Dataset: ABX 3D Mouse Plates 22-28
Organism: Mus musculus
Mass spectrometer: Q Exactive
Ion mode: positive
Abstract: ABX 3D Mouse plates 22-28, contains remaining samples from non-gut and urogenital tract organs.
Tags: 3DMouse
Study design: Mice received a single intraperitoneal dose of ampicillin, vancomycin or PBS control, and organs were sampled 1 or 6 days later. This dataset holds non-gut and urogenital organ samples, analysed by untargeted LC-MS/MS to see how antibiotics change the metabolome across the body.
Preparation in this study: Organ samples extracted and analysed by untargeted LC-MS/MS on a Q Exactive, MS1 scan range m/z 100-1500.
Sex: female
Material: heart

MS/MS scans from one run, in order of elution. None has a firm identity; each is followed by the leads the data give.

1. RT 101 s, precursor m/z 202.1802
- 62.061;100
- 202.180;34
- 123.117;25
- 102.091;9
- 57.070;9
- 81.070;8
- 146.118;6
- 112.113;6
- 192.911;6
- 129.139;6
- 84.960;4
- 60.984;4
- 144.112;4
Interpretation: Likely 4-Hydroxy-1-(2-hydroxyethyl)-2,2,6,6-tetramethylpiperidine, CC1(C)CC(O)CC(C)(C)N1CCO (C11H23NO2, [M+H]+).
Structure candidates for C11H23NO2 [M+H]+, most likely first: 0.84 4-Hydroxy-1-(2-hydroxyethyl)-2,2,6,6-tetramethylpiperidine, CC1(C)CC(O)CC(C)(C)N1CCO; 0.16 something else

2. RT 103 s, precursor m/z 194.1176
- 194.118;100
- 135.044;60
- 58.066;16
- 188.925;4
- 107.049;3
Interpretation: [M]+ of C11H16NO2; best candidate, uncertain: (4-carboxyphenyl)methyl-trimethylazanium, C[N+](C)(C)Cc1ccc(C(=O)O)cc1.
Structure candidates for C11H16NO2 [M]+, most likely first: 0.58 (4-carboxyphenyl)methyl-trimethylazanium, C[N+](C)(C)Cc1ccc(C(=O)O)cc1; 0.06 (3-carboxyphenyl)methyl-trimethylazanium, C[N+](C)(C)Cc1cccc(C(=O)O)c1; 0.36 something else

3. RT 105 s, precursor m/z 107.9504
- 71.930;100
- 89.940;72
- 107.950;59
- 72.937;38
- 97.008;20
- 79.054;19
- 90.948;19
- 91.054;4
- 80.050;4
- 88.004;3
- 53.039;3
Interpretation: Reads as inorganic or metal-containing ion.

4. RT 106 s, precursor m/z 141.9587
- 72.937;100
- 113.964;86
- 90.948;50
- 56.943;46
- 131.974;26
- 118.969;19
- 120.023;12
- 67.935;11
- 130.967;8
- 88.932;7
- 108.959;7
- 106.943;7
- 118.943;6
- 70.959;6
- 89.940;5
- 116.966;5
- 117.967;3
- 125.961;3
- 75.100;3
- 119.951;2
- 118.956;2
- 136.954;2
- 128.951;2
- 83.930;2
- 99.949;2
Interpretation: Reads as inorganic or metal-containing ion.

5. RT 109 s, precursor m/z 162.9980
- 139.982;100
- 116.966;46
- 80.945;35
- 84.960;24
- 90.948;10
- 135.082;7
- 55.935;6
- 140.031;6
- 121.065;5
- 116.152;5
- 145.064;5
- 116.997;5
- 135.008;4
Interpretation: Reads as inorganic or metal-containing ion.

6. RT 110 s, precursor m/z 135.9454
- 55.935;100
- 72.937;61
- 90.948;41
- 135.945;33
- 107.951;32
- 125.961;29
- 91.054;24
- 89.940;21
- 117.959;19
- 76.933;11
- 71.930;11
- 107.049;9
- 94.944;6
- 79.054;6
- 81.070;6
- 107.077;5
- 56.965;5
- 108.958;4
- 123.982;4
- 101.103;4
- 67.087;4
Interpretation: Reads as inorganic or metal-containing ion.

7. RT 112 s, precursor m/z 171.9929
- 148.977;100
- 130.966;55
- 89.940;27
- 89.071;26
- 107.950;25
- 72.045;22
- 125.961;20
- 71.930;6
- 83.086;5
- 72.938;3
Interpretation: Reads as inorganic or metal-containing ion.

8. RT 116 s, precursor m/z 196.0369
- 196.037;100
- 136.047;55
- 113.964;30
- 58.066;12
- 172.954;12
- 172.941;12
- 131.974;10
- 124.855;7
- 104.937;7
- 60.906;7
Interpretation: Best ion formula, uncertain: C10H7NNaO2+. Another ion of the same compound would help confirm this.

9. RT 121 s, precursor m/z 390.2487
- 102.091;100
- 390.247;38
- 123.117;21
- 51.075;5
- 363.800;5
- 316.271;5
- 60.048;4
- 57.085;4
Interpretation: Best ion formula, uncertain: C19H36NO7+. This scan alone may not settle the call.

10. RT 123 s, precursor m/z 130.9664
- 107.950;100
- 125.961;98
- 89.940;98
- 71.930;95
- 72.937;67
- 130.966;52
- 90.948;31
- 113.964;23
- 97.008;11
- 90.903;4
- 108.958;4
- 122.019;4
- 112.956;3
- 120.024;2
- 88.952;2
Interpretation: Reads as inorganic or metal-containing ion.

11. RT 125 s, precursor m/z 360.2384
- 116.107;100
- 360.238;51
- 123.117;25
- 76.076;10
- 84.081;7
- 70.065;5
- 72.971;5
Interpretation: C18H34NO6+; most likely C18H33NO6 as [M+H]+. No structure assigned. This scan alone may not settle the call.

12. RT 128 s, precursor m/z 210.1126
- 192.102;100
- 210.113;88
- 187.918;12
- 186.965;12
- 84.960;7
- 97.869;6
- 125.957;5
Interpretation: C11H16NO3+; most likely C11H15NO3 as [M+H]+. No structure assigned.

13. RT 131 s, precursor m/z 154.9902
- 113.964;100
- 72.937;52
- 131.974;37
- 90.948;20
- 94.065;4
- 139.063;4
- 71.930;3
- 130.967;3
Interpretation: Reads as inorganic or metal-containing ion.

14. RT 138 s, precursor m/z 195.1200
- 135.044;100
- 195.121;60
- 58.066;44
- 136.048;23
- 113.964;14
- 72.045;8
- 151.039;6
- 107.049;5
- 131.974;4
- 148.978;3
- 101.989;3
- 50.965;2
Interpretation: [M]+ of C11H16NO2; best candidate, uncertain: (4-carboxyphenyl)methyl-trimethylazanium, C[N+](C)(C)Cc1ccc(C(=O)O)cc1. What was isolated is the M+1 isotope of that ion.

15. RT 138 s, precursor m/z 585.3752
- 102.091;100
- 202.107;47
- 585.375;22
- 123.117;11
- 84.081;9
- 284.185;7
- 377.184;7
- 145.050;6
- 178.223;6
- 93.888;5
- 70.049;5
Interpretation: Fragments: 202.107 C9H16NO4+, 123.117 C9H15+, 102.091 C5H12NO+. Best ion formula, uncertain: C30H53N2O9+.
Structure candidates for C30H52N2O9 [M+H]+, most likely first: 0.10 CC1(C)CC(OC(=O)CCC(=O)OC2CC(C)(C)N(CCOC(=O)CCC(=O)O)C(C)(C)C2)CC(C)(C)N1CCO (in silico); 0.90 something else
